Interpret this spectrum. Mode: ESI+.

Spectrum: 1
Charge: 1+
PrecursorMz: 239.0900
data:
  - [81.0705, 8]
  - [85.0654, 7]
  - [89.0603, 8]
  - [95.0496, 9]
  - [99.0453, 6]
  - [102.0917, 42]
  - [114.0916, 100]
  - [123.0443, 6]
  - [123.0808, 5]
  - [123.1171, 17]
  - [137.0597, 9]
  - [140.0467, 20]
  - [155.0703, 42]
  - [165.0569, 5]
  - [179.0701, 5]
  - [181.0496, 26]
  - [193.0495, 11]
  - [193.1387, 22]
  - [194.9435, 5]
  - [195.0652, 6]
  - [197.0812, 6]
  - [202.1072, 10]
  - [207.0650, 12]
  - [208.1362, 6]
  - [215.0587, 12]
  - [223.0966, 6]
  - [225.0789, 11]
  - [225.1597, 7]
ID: Tentative composition C10H16NaO5+. A better scan would help confirm this. Some main peaks are unassigned, so the spectrum may be mixed. RT = 73 s

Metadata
Source given for the study: environmental samples
Instrument: Q Exactive
Study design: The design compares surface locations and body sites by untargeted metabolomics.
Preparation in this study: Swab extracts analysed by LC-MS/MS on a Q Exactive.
Material: car surface swab
Area: Driver
Project: MS Human habitat Group 3
Accession: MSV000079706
